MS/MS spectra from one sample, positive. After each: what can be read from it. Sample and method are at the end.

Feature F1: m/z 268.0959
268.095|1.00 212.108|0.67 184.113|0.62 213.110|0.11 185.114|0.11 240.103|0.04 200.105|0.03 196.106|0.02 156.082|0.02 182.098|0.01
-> Ion formula C16H14NO3+; adduct and structure open. Retention 4.8 min.

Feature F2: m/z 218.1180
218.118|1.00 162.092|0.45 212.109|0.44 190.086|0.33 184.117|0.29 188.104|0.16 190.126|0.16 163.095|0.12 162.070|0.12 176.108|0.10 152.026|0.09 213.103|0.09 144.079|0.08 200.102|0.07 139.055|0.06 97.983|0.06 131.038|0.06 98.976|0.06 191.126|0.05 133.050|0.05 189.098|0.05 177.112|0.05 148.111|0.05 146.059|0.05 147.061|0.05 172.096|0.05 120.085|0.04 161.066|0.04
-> Tentative composition C13H16NO2+. Retention 5.2 min.

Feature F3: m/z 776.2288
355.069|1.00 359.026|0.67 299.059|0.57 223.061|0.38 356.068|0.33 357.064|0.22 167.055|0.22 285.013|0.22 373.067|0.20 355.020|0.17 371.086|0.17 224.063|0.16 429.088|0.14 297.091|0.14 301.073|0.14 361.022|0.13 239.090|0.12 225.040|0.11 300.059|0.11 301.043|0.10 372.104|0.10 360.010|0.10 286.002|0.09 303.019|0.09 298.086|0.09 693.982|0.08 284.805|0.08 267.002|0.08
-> Reads as siloxane background ion. This scan alone may not settle the call. Retention 9.0 min.

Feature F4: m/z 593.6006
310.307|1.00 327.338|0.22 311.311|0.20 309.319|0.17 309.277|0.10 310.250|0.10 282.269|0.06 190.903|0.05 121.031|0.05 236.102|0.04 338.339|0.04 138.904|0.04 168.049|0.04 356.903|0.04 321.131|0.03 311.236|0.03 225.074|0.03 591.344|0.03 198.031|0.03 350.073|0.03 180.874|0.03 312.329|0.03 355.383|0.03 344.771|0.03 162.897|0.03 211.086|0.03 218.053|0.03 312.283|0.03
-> Tentative composition C38H77N2O2+. Some main peaks are unassigned, so the spectrum may be mixed. Retention 9.5 min.

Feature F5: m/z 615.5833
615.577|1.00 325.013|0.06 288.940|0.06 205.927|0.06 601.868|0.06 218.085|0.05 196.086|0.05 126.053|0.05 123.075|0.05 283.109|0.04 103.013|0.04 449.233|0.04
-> Ion formula C38H76N2NaO2+; adduct and structure open. Another ion of the same compound would help confirm this. Retention 9.5 min.

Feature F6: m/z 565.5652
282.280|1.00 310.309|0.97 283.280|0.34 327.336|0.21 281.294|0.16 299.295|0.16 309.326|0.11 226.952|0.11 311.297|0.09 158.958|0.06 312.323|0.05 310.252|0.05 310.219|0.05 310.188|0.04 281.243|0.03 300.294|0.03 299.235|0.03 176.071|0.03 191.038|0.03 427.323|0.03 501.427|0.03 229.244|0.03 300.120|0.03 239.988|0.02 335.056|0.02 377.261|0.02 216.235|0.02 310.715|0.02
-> Ion formula C36H73N2O2+; adduct and structure open. Retention 11.5 min.

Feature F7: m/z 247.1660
124.087|1.00 [C6H10N3+] 148.087|0.30 [C8H10N3+ (loss of C4H9N3)] 165.116|0.17 107.061|0.10 [C6H7N2+] 125.090|0.07 189.113|0.06 [C10H13N4+ (loss of C2H6N2)] 149.092|0.03
-> Tentative composition C12H19N6+. Retention 12.3 min.

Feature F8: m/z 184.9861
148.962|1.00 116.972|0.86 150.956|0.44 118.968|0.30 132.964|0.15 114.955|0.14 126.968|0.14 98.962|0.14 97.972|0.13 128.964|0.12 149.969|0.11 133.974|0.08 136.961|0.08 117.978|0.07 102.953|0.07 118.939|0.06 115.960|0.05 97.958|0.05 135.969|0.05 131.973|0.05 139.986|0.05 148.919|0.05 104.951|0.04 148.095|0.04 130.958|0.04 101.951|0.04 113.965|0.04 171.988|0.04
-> Reads as inorganic or metal-containing ion. Retention 12.4 min.

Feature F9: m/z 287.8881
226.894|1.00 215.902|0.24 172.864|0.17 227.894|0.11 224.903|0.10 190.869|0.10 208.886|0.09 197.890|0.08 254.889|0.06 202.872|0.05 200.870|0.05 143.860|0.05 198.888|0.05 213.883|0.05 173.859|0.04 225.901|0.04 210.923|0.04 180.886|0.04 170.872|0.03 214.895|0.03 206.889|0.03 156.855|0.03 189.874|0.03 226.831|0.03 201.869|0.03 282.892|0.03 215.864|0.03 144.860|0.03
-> Reads as inorganic or metal-containing ion. Retention 12.7 min.

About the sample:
Instrument: maXis
Study design: Peptides from Streptomyces sp. DE2E were profiled by LC-MS/MS.
Preparation in this study: UltiMate 3000 UPLC, Kinetex 1.7 µm C18 column (50 x 2.1 mm), maXis Q-TOF (Bruker) with ESI.
Method: C18 reversed phase, maXis Q-TOF, ESI
Run type: pooled QC
Data set: Peptides Streptomyces sp. DE2E
MassIVE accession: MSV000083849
